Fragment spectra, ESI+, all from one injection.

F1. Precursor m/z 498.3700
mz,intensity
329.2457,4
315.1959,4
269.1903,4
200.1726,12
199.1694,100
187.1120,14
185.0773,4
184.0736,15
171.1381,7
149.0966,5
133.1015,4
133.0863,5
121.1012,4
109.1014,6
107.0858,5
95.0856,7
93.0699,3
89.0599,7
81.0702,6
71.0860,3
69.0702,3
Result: By mass alone: 149.0966 C10H13O+, 109.1014 C8H13+, 95.0856 C7H11+, 89.0599 C4H9O2+, 81.0702 C6H9+. Tentative formulas, best first: C30H48N3O3+ (score 0.10, explains 83%). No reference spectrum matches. Retention 5.1 min.

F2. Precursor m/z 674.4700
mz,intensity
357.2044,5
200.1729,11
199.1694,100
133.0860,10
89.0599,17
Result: [M+NH4]+ of C32H64O13, probably CCCCCCCCCC(=O)OCCOCCOCCOCCOCCOCCOCCOCCOCCOCCOCCO. Likely class: Fatty Acyls. Retention 5.1 min.
Candidates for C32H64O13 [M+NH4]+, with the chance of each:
CCCCCCCCCC(=O)OCCOCCOCCOCCOCCOCCOCCOCCOCCOCCOCCO (74%)
something else (26%)
Fragment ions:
m/z 89.0599 C4H9O2+ (piece *CCOCCO)
m/z 133.0860 C6H13O3+ (piece *CCOCCOCCO)
m/z 199.1694 C12H23O2+ (piece *CCOC(=O)CCCCCCCCC)
m/z 357.2044 C22H29O4+

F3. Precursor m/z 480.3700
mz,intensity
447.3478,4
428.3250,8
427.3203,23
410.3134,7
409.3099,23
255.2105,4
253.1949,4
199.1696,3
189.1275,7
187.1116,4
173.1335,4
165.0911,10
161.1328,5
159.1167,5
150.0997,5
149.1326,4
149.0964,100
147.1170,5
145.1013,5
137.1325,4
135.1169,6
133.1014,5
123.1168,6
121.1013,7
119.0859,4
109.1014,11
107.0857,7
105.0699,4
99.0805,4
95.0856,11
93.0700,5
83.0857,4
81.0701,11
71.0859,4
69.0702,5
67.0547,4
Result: Ion C28H50NO5+, likely [M+NH4]+ of C28H46O5; structure open. A better scan would help confirm this. Retention 5.1 min.
Fragment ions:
m/z 69.0702 C5H9+
m/z 81.0701 C6H9+
m/z 93.0700 C7H9+
m/z 95.0856 C7H11+
m/z 107.0857 C8H11+
m/z 109.1014 C8H13+
m/z 121.1013 C9H13+
m/z 123.1168 C9H15+
m/z 133.1014 C10H13+
m/z 135.1169 C10H15+
m/z 145.1013 C11H13+
m/z 147.1170 C11H15+
m/z 149.0964 C10H13O+
m/z 159.1167 C12H15+
m/z 161.1328 C12H17+
m/z 165.0911 C10H13O2+
m/z 189.1275 C13H17O+
m/z 409.3099 C28H41O2+
m/z 427.3203 C28H43O3+

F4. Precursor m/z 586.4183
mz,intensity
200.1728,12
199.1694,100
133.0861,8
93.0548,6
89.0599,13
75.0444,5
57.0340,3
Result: [M+NH4]+ of C28H56O11, probably CCCCCCCCCC(=O)OCCOCCOCCOCCOCCOCCOCCOCCOCCO. Retention 5.1 min.
Candidates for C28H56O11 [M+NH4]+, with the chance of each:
CCCCCCCCCC(=O)OCCOCCOCCOCCOCCOCCOCCOCCOCCO (71%)
something else (29%)
Fragment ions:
m/z 75.0444 C3H7O2+
m/z 89.0599 C4H9O2+ (piece *CCOCCO)
m/z 93.0548 C3H9O3+
m/z 133.0861 C6H13O3+ (piece *CCOCCOCCO)
m/z 199.1694 C12H23O2+ (piece *CCOC(=O)CCCCCCCCC)

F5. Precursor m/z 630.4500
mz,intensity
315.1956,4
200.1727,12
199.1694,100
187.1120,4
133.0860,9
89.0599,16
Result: By mass alone: 89.0599 C4H9O2+. Tentative formulas, best first: C34H65NO7P+ (score 0.41, explains 92%). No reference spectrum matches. Retention 5.1 min.

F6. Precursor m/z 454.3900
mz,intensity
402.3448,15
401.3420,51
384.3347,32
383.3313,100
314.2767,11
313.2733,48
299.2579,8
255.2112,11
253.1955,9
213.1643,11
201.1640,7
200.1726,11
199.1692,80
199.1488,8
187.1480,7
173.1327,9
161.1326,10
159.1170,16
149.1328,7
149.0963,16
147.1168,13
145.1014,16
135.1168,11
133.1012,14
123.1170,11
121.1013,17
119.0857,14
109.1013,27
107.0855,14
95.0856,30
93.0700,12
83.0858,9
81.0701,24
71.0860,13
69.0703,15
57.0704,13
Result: [M+NH4]+ of C27H48O4; a weak lead is 5beta-cholestane-3alpha,7alpha,12alpha,26-tetrol, CC(CO)CCCC(C)C1CCC2C3C(O)CC4CC(O)CCC4(C)C3CC(O)C12C or something close to it. Likely class: Steroids and steroid derivatives. Retention 5.1 min.
Candidates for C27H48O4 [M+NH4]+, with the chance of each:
5beta-cholestane-3alpha,7alpha,12alpha,26-tetrol, CC(CO)CCCC(C)C1CCC2C3C(O)CC4CC(O)CCC4(C)C3CC(O)C12C (14%)
5beta-Cholestane-3alpha,7alpha,12alpha,23-tetrol, CC(C)CC(O)CC(C)C1CCC2C3C(O)CC4CC(O)CCC4(C)C3CC(O)C12C (6%)
5beta-cholestane-3alpha,7alpha,12alpha,24-tetrol, CC(C)C(O)CCC(C)C1CCC2C3C(O)CC4CC(O)CCC4(C)C3CC(O)C12C (5%)
CCC1C(O)C2C(CC(O)C3(C)C(C(C)CC(C)CO)CCC23)C2(C)CCC(O)CC12 (4%)
Cholestane-3,7,12,25-tetrol, CC(CCCC(C)(C)O)C1CCC2C3C(O)CC4CC(O)CCC4(C)C3CC(O)C12C (3%)
something else (68%)
Fragment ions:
m/z 57.0704 C4H9+
m/z 69.0703 C5H9+
m/z 71.0860 C5H11+
m/z 81.0701 C6H9+
m/z 83.0858 C6H11+
m/z 93.0700 C7H9+
m/z 95.0856 C7H11+
m/z 107.0855 C8H11+
m/z 109.1013 C8H13+
m/z 119.0857 C9H11+
m/z 121.1013 C9H13+
m/z 123.1170 C9H15+
m/z 133.1012 C10H13+
m/z 135.1168 C10H15+
m/z 145.1014 C11H13+
m/z 147.1168 C11H15+
m/z 149.0963 C10H13O+
m/z 149.1328 C11H17+
m/z 159.1170 C12H15+
m/z 161.1326 C12H17+
m/z 173.1327 C13H17+
m/z 187.1480 C14H19+
m/z 199.1488 C15H19+
m/z 199.1692 C12H23O2+
m/z 201.1640 C15H21+
m/z 213.1643 C16H21+
m/z 299.2579 C18H35O3+
m/z 313.2733 C19H37O3+
m/z 383.3313 C27H43O+
m/z 401.3420 C27H45O2+

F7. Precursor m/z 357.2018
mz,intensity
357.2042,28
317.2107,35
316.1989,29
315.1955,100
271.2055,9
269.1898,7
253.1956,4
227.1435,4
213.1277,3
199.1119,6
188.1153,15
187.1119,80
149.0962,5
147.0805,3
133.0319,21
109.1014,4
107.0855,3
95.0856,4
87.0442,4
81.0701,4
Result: Best ion formula, uncertain: C20H30NaO4+. Retention 5.1 min.
Fragment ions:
m/z 81.0701 C6H9+
m/z 87.0442 C4H7O2+
m/z 149.0962 C10H13O+
m/z 187.1119 C13H15O+
m/z 199.1119 C14H15O+
m/z 227.1435 C16H19O+
m/z 253.1956 C19H25+
m/z 269.1898 C19H25O+
m/z 271.2055 C19H27O+
m/z 315.1955 C20H27O3+
m/z 357.2042 precursor

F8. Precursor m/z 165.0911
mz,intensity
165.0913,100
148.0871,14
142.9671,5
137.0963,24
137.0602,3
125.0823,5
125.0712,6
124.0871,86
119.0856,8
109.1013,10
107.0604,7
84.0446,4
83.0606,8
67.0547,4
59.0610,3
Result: Ion C10H13O2+, likely [M+H]+ of C10H12O2; structure open. Retention 5.1 min.

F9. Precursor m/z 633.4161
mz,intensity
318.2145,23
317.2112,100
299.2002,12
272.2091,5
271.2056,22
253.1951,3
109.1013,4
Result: Best ion formula, uncertain: C40H57O6+. Retention 5.1 min.
Fragment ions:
m/z 109.1013 C8H13+
m/z 271.2056 C19H27O+
m/z 299.2002 C20H27O2+
m/z 317.2112 C20H29O3+

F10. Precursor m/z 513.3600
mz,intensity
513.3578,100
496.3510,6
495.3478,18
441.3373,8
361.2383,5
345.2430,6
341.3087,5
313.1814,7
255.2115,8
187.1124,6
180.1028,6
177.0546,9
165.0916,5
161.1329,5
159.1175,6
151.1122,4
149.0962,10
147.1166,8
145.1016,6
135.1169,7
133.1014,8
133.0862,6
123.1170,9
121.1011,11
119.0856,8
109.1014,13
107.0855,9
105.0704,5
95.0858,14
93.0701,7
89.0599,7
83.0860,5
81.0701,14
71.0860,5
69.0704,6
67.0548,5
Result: Best ion formula, uncertain: C32H49O5+. A better scan would help confirm this. Retention 5.0 min.
Candidates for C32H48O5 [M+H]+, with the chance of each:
AKBA, CC(=O)OC1CCC2(C)C(CCC3(C)C2C(=O)C=C2C4C(C)C(C)CCC4(C)CCC23C)C1(C)C(=O)O (25%)
something else (75%)
Fragment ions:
m/z 67.0548 C5H7+
m/z 69.0704 C5H9+
m/z 71.0860 C5H11+
m/z 81.0701 C6H9+
m/z 83.0860 C6H11+
m/z 93.0701 C7H9+
m/z 95.0858 C7H11+
m/z 105.0704 C8H9+
m/z 107.0855 C8H11+
m/z 109.1014 C8H13+
m/z 119.0856 C9H11+
m/z 121.1011 C9H13+
m/z 123.1170 C9H15+
m/z 133.1014 C10H13+
m/z 135.1169 C10H15+
m/z 145.1016 C11H13+
m/z 147.1166 C11H15+
m/z 149.0962 C10H13O+
m/z 151.1122 C10H15O+
m/z 159.1175 C12H15+
m/z 161.1329 C12H17+
m/z 165.0916 C10H13O2+
m/z 177.0546 C10H9O3+
m/z 187.1124 C13H15O+
m/z 255.2115 C19H27+
m/z 313.1814 C20H25O3+
m/z 345.2430 C22H33O3+
m/z 361.2383 C22H33O4+
m/z 441.3373 C29H45O3+
m/z 495.3478 C32H47O4+
m/z 513.3578 precursor

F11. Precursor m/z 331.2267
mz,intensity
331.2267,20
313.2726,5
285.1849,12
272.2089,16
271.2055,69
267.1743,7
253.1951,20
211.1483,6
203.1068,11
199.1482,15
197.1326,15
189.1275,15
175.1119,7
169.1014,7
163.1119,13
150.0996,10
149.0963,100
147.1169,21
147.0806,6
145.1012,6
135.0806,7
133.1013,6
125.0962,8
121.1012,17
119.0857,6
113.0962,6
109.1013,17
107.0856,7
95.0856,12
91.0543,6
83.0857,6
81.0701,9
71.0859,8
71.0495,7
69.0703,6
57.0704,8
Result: Ion C21H31O3+, likely [M+H]+ of C21H30O3; structure open. Retention 5.1 min.
Fragment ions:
m/z 57.0704 C4H9+
m/z 69.0703 C5H9+
m/z 71.0495 C4H7O+
m/z 71.0859 C5H11+
m/z 81.0701 C6H9+
m/z 83.0857 C6H11+
m/z 91.0543 C7H7+
m/z 95.0856 C7H11+
m/z 107.0856 C8H11+
m/z 109.1013 C8H13+
m/z 113.0962 C7H13O+
m/z 119.0857 C9H11+
m/z 121.1012 C9H13+
m/z 125.0962 C8H13O+
m/z 133.1013 C10H13+
m/z 135.0806 C9H11O+
m/z 145.1012 C11H13+
m/z 147.0806 C10H11O+
m/z 147.1169 C11H15+
m/z 149.0963 C10H13O+
m/z 163.1119 C11H15O+
m/z 169.1014 C13H13+
m/z 175.1119 C12H15O+
m/z 189.1275 C13H17O+
m/z 197.1326 C15H17+
m/z 199.1482 C15H19+
m/z 203.1068 C13H15O2+
m/z 211.1483 C16H19+
m/z 253.1951 C19H25+
m/z 267.1743 C19H23O+
m/z 271.2055 C19H27O+
m/z 285.1849 C19H25O2+
m/z 331.2267 precursor

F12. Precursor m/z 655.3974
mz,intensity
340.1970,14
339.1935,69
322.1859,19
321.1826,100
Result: Best ion formula, uncertain: C40H56NaO6+. Retention 5.0 min.
Fragment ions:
m/z 321.1826 C20H26NaO2+
m/z 339.1935 C20H28NaO3+

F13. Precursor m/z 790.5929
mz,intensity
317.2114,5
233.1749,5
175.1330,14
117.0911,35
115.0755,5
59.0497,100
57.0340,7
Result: [M+NH4]+ of C39H80O14, probably CC(O)COC(C)COC(C)COC(C)COC(C)COC(C)COC(C)COC(C)COC(C)COC(C)COC(C)COC(C)COC(C)CO. Retention 5.1 min.
Candidates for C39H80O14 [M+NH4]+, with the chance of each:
CC(O)COC(C)COC(C)COC(C)COC(C)COC(C)COC(C)COC(C)COC(C)COC(C)COC(C)COC(C)COC(C)CO (77%)
something else (23%)
Fragment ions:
m/z 57.0340 C3H5O+
m/z 59.0497 C3H7O+
m/z 115.0755 C6H11O2+
m/z 117.0911 C6H13O2+
m/z 175.1330 C9H19O3+
m/z 233.1749 C12H25O4+
m/z 317.2114 C20H29O3+

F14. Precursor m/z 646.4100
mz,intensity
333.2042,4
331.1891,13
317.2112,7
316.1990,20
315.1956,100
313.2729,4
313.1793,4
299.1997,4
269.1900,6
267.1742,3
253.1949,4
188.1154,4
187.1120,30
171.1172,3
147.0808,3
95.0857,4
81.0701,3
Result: Best ion formula, uncertain: C40H56NO6+. Another ion of the same compound would help confirm this. Retention 5.1 min.
Fragment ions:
m/z 187.1120 C13H15O+
m/z 269.1900 C19H25O+
m/z 315.1956 C20H27O3+
m/z 317.2112 C20H29O3+
m/z 331.1891 C20H27O4+

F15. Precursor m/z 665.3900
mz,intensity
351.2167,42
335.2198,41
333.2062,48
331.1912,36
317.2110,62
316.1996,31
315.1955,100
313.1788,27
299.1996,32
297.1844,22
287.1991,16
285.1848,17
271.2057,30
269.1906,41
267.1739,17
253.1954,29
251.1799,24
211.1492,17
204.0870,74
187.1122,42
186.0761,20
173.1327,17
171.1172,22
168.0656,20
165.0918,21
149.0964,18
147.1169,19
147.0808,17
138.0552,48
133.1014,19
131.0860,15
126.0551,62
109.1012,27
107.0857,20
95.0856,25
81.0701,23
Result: Best ion formula, uncertain: C36H57O11+. Retention 5.1 min.
Fragment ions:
m/z 81.0701 C6H9+
m/z 95.0856 C7H11+
m/z 107.0857 C8H11+
m/z 109.1012 C8H13+
m/z 131.0860 C10H11+
m/z 133.1014 C10H13+
m/z 147.0808 C10H11O+
m/z 147.1169 C11H15+
m/z 149.0964 C10H13O+
m/z 165.0918 C10H13O2+
m/z 171.1172 C13H15+
m/z 173.1327 C13H17+
m/z 187.1122 C13H15O+
m/z 211.1492 C16H19+
m/z 251.1799 C19H23+
m/z 253.1954 C19H25+
m/z 267.1739 C19H23O+
m/z 269.1906 C19H25O+
m/z 271.2057 C19H27O+
m/z 285.1848 C19H25O2+
m/z 287.1991 C19H27O2+
m/z 297.1844 C20H25O2+
m/z 299.1996 C20H27O2+
m/z 313.1788 C20H25O3+
m/z 315.1955 C20H27O3+
m/z 317.2110 C20H29O3+
m/z 331.1912 C20H27O4+
m/z 333.2062 C20H29O4+
m/z 351.2167 C20H31O5+

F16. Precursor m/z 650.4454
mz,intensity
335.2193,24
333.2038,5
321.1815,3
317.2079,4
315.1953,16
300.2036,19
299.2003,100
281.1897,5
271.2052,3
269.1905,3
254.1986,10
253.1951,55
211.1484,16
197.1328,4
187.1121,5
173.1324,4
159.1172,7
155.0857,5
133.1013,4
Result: Ion C40H60NO6+, likely [M+NH4]+ of C40H56O6; structure open. Retention 5.0 min.
Fragment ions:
m/z 155.0857 C12H11+
m/z 159.1172 C12H15+
m/z 187.1121 C13H15O+
m/z 211.1484 C16H19+
m/z 253.1951 C19H25+
m/z 281.1897 C20H25O+
m/z 299.2003 C20H27O2+
m/z 315.1953 C20H27O3+

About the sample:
Species: Rattus norvegicus
MS platform: Q Exactive
Material: feces
Project: ONR RatStudy
Accession: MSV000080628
